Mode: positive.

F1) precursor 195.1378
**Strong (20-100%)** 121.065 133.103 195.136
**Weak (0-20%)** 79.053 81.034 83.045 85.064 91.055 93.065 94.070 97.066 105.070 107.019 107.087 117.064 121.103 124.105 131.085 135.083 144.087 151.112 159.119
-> Ion formula C12H19O2+; adduct and structure open. Observed at 3.0 min.

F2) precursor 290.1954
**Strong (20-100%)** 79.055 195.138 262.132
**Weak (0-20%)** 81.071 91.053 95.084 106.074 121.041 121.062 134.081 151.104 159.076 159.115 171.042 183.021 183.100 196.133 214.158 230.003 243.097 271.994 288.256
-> Ion formula probably C14H28NO5+. Estimated probability 0.80. Observed at 3.0 min.
Peaks:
  196.133 C11H18NO2+ (loss of C3H10O3)
  195.138 C12H19O2+ (loss of C2H9NO3)
  134.081 C5H12NO3+ (loss of C9H16O2)
  81.071 C6H9+
  79.055 C6H7+

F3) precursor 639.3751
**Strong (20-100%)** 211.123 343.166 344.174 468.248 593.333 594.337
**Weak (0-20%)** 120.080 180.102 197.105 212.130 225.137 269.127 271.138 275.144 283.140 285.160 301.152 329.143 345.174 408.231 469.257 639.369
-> C35H51N4O7+; most likely C35H50N4O7 as [M+H]+. No structure assigned. Estimated probability 0.87. Observed at 3.0 min.
Peaks:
  639.369 C35H51N4O7+ (precursor)
  593.333 C33H45N4O6+ (loss of C2H6O)
  469.257 C28H37O6+ (loss of C7H14N4O)
  468.248 C26H34N3O5+ (loss of C9H17NO2)
  344.174 C22H22N3O+
  343.166 C19H23N2O4+
  301.152 C14H23NO6+•
  285.160 C17H21N2O2+
  283.140 C12H19N4O4+
  271.138 C11H19N4O4+
  269.127 C16H17N2O2+
  225.137 C15H17N2+
  211.123 C14H15N2+
  197.105 C10H15NO3+•
  180.102 C10H14NO2+
  120.080 C8H10N+

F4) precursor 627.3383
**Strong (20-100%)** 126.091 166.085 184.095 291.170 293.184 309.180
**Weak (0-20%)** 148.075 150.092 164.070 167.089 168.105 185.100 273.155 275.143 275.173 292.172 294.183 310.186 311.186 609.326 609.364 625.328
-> Ion formula probably C33H47N4O8+. Estimated probability 0.58. Observed at 3.0 min.
Peaks:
  609.326 C33H45N4O7+ (loss of H2O)
  310.186 C13H28NO7+
  309.180 C16H25N2O4+
  293.184 C16H25N2O3+
  291.170 C16H23N2O3+
  275.173 C16H23N2O2+
  275.143 C20H19O+
  273.155 C11H21N4O4+
  184.095 C7H12N4O2+•
  166.085 C9H12NO2+
  164.070 C9H10NO2+
  148.075 C9H10NO+
  126.091 C7H12NO+

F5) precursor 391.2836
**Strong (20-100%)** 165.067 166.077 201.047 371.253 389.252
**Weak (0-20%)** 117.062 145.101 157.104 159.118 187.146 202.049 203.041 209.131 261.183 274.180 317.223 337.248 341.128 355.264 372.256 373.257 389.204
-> Ion formula probably C24H39O4+. Some main peaks are unassigned, so the spectrum may be mixed. Observed at 3.1 min.

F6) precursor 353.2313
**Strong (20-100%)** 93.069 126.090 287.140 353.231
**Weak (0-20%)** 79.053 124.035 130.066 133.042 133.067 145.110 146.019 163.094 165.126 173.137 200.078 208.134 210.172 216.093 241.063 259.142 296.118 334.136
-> Ion formula probably C20H33O5+. Some main peaks are unassigned, so the spectrum may be mixed. Observed at 3.1 min.

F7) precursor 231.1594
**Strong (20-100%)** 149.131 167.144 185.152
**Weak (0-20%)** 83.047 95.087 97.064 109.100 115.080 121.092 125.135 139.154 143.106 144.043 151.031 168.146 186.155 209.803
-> Ion formula C12H23O4+; adduct and structure open. A better scan would help confirm this. Observed at 3.1 min.

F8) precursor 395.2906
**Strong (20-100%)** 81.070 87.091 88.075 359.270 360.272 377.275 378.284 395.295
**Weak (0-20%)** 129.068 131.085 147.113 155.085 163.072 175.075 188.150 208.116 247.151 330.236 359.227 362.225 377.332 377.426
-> Neutral losses: 2 H2O to 359.270. Fragments with one fitting formula: 155.085 C12H11+, 131.085 C10H11+, 88.075 C4H10NO+, 87.091 C4H11N2+, 81.070 C6H9+. Observed at 3.2 min.

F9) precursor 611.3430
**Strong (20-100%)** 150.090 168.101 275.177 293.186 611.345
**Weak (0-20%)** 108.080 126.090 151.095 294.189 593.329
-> C33H47N4O7+; most likely C33H46N4O7 as [M+H]+. No structure assigned. Estimated probability 0.81. Observed at 3.2 min.
Peaks:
  611.345 C33H47N4O7+ (precursor)
  293.186 C16H25N2O3+
  168.101 C9H14NO2+
  150.090 C9H12NO+
  108.080 C7H10N+

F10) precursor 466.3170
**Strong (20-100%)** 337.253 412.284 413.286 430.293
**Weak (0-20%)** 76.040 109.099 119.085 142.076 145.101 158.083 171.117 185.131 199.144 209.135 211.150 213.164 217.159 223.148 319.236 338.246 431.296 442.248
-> Tentatively glycocholic acid, CC(CCC(=O)NCC(=O)O)C1CCC2C3C(O)CC4CC(O)CCC4(C)C3CC(O)C12C or a related isomer (C26H43NO6, [M+H]+). Estimated probability 0.64. Observed at 3.2 min.
Peaks:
  430.293 C26H40NO4+ (loss of 2 H2O)
  412.284 C26H38NO3+ (loss of 3 H2O)
  338.246 C23H32NO+ (loss of C3H12O5)
  337.253 C24H33O+ (loss of C2H11NO5)
  223.148 C17H19+
  217.159 C15H21O+
  213.164 C16H21+
  185.131 C14H17+
  171.117 C13H15+
  145.101 C11H13+
  119.085 C9H11+
Chance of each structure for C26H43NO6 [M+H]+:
  glycocholic acid, CC(CCC(=O)NCC(=O)O)C1CCC2C3C(O)CC4CC(O)CCC4(C)C3CC(O)C12C 0.10
  CC(CCC(=O)NCC(=O)O)C1CCC2C3(O)CCC4CC(O)CCC4(C)C3CC(O)C12C 0.09
  CC(CCC(=O)NCC(=O)O)C1CCC2C3CC(O)C4C(O)CCCC4(C)C3CC(O)C12C 0.07
  glycohyocholic acid, CC(CCC(=O)NCC(=O)O)C1CCC2C3C(O)C(O)C4CC(O)CCC4(C)C3CCC12C 0.06
  not listed 0.68

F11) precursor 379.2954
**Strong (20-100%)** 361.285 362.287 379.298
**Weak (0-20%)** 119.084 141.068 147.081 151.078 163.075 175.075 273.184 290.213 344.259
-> C22H39N2O3+; most likely C22H38N2O3 as [M+H]+. No structure assigned. Estimated probability 0.78. Observed at 3.2 min.
Peaks:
  379.298 C22H39N2O3+ (precursor)
  361.285 C22H37N2O2+ (loss of H2O)
  344.259 C22H34NO2+ (loss of H2O + NH3)
  175.075 C11H11O2+
  163.075 C10H11O2+
  147.081 C10H11O+
  119.084 C9H11+

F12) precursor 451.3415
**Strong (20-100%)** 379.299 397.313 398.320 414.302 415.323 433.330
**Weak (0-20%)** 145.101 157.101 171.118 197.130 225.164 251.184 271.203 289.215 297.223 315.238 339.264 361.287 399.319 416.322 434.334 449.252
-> Ion formula probably C27H47O5+. A better scan would help confirm this. Observed at 3.3 min.

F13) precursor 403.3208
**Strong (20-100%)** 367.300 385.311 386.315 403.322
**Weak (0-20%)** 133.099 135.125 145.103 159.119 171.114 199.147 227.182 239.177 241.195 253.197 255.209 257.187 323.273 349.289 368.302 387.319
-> Tentatively CC(CCC(O)CCO)C1CCC2C3C(O)CC4CC(O)CCC4(C)C3CC(O)C12C or a related isomer (C26H46O5, [M+H-2H2O]+). Estimated probability 0.64. Observed at 3.4 min.
Peaks:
  403.322 C26H43O3+ (precursor)
  385.311 C26H41O2+ (loss of H2O)
  367.300 C26H39O+ (loss of 2 H2O)
  349.289 C26H37+ (loss of 3 H2O)
  323.273 C24H35+ (loss of C2H8O3)
  255.209 C19H27+ (loss of C7H16O3)
  241.195 C18H25+ (loss of C8H18O3)
  199.147 C15H19+

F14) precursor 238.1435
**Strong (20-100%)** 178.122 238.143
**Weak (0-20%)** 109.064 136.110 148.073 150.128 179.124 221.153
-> C13H20NO3+; most likely C13H19NO3 as [M+H]+. No structure assigned. A better scan would help confirm this. Estimated probability 0.79. Observed at 3.4 min.
Peaks:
  238.143 C13H20NO3+ (precursor)
  178.122 C11H16NO+ (loss of C2H4O2)
  150.128 C10H16N+ (loss of C3H4O3)
  109.064 C7H9O+ (loss of C6H11NO2)

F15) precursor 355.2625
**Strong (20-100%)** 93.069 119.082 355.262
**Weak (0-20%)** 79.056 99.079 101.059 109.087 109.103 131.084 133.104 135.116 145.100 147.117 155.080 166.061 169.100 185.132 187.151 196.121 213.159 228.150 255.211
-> Ion formula probably C24H35O2+. Observed at 3.5 min.

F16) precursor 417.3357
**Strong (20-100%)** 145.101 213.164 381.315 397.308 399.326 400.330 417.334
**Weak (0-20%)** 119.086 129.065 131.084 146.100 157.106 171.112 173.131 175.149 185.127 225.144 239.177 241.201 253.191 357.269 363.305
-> Ion formula C27H45O3+; adduct and structure open. May be an in-source fragment. Observed at 3.6 min.

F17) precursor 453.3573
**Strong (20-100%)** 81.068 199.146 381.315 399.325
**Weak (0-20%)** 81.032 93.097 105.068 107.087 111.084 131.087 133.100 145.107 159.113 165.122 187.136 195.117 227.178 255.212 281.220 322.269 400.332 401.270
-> C27H49O5+; most likely C27H48O5 as [M+H]+. No structure assigned. Observed at 3.6 min.

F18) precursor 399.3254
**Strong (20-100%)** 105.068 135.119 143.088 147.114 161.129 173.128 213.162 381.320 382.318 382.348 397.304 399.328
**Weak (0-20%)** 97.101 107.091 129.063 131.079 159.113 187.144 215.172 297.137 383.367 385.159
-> Ion formula C27H43O2+; adduct and structure open. Some main peaks are unassigned, so the spectrum may be mixed. Observed at 3.6 min.

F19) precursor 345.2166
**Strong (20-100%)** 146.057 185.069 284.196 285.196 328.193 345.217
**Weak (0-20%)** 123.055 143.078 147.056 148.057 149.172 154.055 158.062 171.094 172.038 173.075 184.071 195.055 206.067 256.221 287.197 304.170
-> Ion formula probably C20H29N2O3+. A better scan would help confirm this. Some main peaks are unassigned, so the spectrum may be mixed. Observed at 3.6 min.

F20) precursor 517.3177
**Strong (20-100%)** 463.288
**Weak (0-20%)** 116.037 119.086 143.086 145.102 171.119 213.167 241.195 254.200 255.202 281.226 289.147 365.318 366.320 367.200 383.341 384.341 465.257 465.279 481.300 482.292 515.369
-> Ion formula probably C27H49O7S+. Estimated probability 0.53. Observed at 3.7 min.
Peaks:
  481.300 C27H45O5S+ (loss of 2 H2O)
  463.288 C27H43O4S+ (loss of 3 H2O)
  289.147 C14H25O4S+
  281.226 C21H29+
  241.195 C18H25+
  213.167 C13H25S+
  145.102 C11H13+
  143.086 C11H11+
  119.086 C9H11+

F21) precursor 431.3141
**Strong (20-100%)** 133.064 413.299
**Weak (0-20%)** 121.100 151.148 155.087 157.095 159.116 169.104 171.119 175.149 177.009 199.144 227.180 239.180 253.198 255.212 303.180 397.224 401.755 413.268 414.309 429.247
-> Ion formula probably C27H43O4+. Observed at 3.7 min.

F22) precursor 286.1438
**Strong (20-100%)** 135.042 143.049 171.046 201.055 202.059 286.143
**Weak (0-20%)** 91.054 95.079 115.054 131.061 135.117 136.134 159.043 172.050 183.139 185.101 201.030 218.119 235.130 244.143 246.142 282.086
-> Ion formula C17H20NO3+; adduct and structure open. Observed at 3.8 min.
